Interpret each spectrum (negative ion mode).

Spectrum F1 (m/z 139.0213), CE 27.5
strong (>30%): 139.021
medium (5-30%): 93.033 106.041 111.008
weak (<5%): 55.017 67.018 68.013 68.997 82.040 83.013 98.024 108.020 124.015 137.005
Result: By mass alone: 106.041 C5H4N3-. No formula scored well. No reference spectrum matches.

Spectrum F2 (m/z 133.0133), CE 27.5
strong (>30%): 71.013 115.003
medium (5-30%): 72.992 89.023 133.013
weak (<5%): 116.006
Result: Mass differences fit H2O to 115.003, C2H4O2 to 72.992. No formula scored well. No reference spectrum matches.

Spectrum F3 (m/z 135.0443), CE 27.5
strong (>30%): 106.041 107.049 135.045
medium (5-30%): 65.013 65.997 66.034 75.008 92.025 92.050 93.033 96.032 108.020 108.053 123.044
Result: Mass differences fit CO to 107.049, C2H2O to 93.033. By mass alone: 108.020 C4H2N3O-. No formula scored well. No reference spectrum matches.

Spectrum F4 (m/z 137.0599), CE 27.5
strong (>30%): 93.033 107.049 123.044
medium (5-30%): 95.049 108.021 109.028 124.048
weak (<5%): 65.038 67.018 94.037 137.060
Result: Mass differences fit C2H4 to 109.028, CH2O to 107.049, C2H2O to 95.049. By mass alone: 108.021 C4H2N3O-. No formula scored well. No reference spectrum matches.

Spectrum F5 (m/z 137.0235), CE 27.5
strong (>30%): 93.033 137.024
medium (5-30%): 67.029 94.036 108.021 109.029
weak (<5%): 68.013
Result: Mass differences fit CO2 to 93.033. By mass alone: 108.021 C4H2N3O-. No formula scored well. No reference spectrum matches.

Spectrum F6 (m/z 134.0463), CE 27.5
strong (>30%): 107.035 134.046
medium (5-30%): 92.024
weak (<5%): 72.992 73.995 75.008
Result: Mass differences fit HCN to 107.035. By mass alone: 107.035 C3H7O4-. No formula scored well. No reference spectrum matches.

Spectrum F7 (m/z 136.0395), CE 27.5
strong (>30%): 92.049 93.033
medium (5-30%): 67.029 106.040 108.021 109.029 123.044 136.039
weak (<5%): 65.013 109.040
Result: Mass differences fit HNCO to 93.033, CO2 to 92.049. By mass alone: 108.021 C4H2N3O-. No formula scored well. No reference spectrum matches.

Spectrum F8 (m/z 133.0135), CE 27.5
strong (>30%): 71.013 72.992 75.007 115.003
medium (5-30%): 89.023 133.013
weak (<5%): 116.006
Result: Mass differences fit H2O to 115.003, C2H4O2 to 72.992. No formula scored well. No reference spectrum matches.

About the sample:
Organism listed for the study: Cucurbita moschata
Acquired on: Q Exactive
Project: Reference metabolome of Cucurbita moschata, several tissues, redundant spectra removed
